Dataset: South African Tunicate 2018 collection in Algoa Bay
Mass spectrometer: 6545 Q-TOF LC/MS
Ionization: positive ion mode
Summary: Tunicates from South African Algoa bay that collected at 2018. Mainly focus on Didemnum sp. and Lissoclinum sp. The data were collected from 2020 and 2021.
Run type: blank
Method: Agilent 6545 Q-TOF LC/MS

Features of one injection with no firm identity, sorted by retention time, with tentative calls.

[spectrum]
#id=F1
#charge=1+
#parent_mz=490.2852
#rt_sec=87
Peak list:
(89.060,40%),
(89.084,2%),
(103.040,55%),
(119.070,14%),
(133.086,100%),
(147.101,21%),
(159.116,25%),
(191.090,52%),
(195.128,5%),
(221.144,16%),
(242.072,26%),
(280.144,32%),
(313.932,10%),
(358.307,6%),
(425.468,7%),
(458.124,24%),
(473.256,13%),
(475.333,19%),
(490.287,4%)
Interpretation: By mass alone: 133.086 C6H13O3+, 119.070 C5H11O3+, 103.040 C4H7O3+, 89.060 C4H9O2+. Commonly read as 133.086 (polyethylene glycol unit), 89.060 (polyethylene glycol unit), though other structures fit.

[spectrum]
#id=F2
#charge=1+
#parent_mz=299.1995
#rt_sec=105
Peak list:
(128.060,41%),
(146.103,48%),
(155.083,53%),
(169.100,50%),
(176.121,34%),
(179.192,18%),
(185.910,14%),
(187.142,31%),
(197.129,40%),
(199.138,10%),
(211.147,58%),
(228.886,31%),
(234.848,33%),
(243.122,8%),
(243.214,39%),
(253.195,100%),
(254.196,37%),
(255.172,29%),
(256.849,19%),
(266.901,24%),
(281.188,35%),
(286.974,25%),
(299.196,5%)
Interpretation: Tentative composition C20H27O2+. This scan alone may not settle the call. Some main peaks are unassigned, so the spectrum may be mixed.

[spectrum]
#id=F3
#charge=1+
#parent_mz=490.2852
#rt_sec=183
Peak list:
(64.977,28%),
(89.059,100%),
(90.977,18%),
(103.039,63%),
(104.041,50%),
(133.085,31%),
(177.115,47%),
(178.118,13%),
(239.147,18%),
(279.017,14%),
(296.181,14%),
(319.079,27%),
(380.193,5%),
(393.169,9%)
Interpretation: Tentative composition C20H44NO12+.

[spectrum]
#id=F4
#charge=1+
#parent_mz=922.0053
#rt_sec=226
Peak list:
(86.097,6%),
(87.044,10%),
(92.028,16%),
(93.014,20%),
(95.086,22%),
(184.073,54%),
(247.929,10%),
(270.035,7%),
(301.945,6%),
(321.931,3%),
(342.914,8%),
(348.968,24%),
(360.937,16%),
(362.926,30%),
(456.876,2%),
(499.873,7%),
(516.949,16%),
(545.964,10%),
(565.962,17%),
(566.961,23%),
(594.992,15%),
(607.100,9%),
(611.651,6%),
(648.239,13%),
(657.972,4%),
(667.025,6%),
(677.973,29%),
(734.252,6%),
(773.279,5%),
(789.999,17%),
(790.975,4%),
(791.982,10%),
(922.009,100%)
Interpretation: By mass alone: 87.044 C4H7O2+, 86.097 C5H12N+.

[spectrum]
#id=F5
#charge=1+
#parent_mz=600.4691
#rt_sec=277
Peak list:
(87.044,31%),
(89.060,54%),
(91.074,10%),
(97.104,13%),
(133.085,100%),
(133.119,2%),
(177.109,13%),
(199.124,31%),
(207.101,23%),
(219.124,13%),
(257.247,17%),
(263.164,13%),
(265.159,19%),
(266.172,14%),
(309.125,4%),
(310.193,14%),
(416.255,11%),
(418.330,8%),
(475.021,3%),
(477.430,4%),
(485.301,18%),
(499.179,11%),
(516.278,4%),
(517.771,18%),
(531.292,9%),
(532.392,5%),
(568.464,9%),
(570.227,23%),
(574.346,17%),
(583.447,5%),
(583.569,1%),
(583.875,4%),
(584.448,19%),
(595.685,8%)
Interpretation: [M+NH4]+ of C30H62O10; a weak lead is Polidocanol, CCCCCCCCCCCCOCCOCCOCCOCCOCCOCCOCCOCCOCCO or something close to it. Class: Organooxygen compounds.
Chance of each structure for C30H62O10 [M+NH4]+: Polidocanol, CCCCCCCCCCCCOCCOCCOCCOCCOCCOCCOCCOCCOCCO: 0.62; something else: 0.38
Assigned peaks: 87.044 = C4H7O2+; 89.060 = C4H9O2+; 133.085 = C6H13O3+; 207.101 = C12H15O3+; 219.124 = C10H19O5+; 257.247 = C16H33O2+; 263.164 = C16H23O3+; 265.159 = C19H21O+

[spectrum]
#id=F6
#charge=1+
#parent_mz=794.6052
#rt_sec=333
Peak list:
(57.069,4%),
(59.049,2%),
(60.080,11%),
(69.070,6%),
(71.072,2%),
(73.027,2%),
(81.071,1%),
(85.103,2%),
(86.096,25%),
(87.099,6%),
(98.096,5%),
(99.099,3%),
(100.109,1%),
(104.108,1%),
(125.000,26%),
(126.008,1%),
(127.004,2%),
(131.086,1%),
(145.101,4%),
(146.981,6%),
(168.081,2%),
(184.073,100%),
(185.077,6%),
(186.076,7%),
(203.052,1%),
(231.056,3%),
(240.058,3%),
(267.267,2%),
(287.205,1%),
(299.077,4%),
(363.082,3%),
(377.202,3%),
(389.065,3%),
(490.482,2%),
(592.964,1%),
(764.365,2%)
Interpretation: Likely the lipid PC O-38:5 (C46H84NO7P, [M+H]+).
Assigned peaks: 60.080 = C3H10N+; 69.070 = C5H9+; 86.096 = C5H12N+; 98.096 = C6H12N+; 125.000 = C2H6O4P+; 145.101 = C11H13+; 184.073 = C5H15NO4P+

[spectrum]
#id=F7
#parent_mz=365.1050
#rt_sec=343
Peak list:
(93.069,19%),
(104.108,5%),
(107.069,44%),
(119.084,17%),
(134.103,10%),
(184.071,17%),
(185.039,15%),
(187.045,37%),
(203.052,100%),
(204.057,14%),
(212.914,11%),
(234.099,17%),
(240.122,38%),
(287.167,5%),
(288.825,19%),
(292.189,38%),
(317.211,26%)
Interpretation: Neutral losses: C6H10O5 to 203.052. By mass alone: 104.108 C5H14NO+.

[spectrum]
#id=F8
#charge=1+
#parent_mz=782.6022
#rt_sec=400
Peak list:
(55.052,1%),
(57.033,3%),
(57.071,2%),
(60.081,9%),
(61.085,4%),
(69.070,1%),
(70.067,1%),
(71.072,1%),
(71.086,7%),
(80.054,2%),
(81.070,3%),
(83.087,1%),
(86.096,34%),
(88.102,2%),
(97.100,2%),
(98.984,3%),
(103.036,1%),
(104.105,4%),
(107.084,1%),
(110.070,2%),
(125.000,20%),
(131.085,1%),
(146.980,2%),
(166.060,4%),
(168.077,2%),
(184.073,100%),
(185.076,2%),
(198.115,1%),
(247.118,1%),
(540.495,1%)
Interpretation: Tentative composition C45H85NO7P+.
Assigned peaks: 60.081 = C3H10N+; 71.086 = C5H11+; 86.096 = C5H12N+; 125.000 = C2H6O4P+; 184.073 = C5H15NO4P+

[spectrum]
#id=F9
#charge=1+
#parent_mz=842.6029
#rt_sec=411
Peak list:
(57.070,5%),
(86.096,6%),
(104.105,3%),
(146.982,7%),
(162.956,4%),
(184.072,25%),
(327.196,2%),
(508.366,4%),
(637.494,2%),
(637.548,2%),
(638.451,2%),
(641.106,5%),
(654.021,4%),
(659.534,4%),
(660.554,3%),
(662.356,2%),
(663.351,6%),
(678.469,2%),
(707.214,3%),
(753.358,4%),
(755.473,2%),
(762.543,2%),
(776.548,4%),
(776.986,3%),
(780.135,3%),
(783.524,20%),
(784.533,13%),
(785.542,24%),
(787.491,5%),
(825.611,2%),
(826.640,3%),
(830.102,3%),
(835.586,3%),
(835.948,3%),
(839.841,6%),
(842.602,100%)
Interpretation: Tentative composition C48H86NNaO7P+.

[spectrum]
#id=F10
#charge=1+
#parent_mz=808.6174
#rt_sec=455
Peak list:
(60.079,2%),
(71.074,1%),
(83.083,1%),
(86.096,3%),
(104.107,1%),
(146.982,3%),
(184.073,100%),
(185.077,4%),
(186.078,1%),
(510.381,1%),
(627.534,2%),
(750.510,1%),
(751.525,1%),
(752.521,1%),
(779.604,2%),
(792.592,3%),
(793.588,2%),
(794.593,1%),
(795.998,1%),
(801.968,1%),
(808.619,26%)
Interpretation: Tentative composition C47H87NO7P+.
Assigned peaks: 184.073 = C5H15NO4P+; 808.619 = precursor

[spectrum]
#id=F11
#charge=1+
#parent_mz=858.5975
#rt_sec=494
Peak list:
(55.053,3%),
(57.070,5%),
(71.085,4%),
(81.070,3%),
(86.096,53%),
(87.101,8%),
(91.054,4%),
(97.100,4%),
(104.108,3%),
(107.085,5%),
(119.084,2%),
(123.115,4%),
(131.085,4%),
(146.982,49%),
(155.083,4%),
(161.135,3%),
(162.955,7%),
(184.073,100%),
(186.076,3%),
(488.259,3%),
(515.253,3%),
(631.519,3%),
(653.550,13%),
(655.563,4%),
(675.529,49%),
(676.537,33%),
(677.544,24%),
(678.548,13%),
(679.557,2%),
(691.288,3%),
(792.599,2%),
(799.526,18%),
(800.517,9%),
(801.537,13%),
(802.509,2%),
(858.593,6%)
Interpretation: Tentative composition C48H86NNaO8P+. Class: Glycerophospholipids.
Assigned peaks: 57.070 = C4H9+; 86.096 = C5H12N+; 91.054 = C7H7+; 107.085 = C8H11+; 146.982 = C2H5NaO4P+; 676.537 = C39H76NNaO4P+ (loss of C9H10O4); 678.548 = C44H72NO4+ (loss of C4H14NaO4P); 799.526 = C45H77NaO8P+ (loss of C3H9N); 800.517 = C44H76NNaO8P+ (loss of C4H10); 801.537 = C45H79NaO8P+ (loss of C3H7N); 858.593 = precursor

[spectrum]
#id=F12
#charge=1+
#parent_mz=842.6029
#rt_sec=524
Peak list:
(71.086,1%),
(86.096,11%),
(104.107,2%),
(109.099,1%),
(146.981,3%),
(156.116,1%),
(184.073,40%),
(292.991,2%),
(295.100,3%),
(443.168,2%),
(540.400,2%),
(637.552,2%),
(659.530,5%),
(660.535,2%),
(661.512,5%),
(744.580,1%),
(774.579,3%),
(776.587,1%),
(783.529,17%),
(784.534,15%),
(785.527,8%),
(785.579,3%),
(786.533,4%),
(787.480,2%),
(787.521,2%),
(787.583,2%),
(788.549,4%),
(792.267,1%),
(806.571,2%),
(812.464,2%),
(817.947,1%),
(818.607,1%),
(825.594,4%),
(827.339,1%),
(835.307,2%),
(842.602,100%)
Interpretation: Tentative composition C48H86NNaO7P+. This scan alone may not settle the call.
Assigned peaks: 86.096 = C5H12N+; 104.107 = C5H14NO+; 146.981 = C2H5NaO4P+; 661.512 = C35H75NaO7P+ (loss of C13H11N); 783.529 = C45H77NaO7P+ (loss of C3H9N); 784.534 = C45H78NaO7P+•; 785.579 = C46H83NaO6P+ (loss of C2H3NO); 842.602 = precursor

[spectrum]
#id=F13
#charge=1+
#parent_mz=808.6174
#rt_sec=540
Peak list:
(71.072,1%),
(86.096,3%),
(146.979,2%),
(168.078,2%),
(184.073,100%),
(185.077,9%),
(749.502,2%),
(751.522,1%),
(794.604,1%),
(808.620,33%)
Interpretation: Tentative composition C47H87NO7P+.
Assigned peaks: 184.073 = C5H15NO4P+; 808.620 = precursor

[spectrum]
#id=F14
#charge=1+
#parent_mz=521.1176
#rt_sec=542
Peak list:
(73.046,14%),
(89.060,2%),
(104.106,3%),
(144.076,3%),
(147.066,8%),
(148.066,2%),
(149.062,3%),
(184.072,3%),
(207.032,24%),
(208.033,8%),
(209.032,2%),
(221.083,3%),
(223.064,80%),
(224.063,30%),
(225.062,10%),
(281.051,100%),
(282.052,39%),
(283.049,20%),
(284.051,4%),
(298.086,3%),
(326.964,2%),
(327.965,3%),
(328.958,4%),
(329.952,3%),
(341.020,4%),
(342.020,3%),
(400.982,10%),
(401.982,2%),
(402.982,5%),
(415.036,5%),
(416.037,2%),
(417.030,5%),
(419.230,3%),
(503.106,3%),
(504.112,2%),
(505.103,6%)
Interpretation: Likely siloxane background ion.

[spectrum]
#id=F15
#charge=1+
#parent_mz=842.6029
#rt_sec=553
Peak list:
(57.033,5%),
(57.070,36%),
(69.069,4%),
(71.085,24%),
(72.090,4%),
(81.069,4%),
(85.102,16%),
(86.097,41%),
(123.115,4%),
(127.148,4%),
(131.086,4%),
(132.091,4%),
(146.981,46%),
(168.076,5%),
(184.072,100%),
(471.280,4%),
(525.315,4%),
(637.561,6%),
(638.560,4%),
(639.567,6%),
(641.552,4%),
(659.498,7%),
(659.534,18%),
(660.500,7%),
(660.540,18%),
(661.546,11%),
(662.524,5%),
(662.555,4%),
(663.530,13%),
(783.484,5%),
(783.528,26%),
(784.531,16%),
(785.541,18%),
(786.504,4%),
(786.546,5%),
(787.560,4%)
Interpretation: Tentative composition C48H86NNaO7P+.
Assigned peaks: 57.033 = C3H5O+; 57.070 = C4H9+; 71.085 = C5H11+; 85.102 = C6H13+; 86.097 = C5H12N+; 127.148 = C9H19+; 146.981 = C2H5NaO4P+; 641.552 = C42H73O4+; 783.528 = C45H77NaO7P+ (loss of C3H9N); 785.541 = C45H79NaO7P+ (loss of C3H7N)

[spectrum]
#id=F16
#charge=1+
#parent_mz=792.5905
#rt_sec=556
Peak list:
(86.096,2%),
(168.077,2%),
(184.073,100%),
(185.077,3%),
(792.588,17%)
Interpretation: Likely the lipid PC O-38:6 (C46H82NO7P, [M+H]+).
Assigned peaks: 184.073 = C5H15NO4P+; 792.588 = precursor
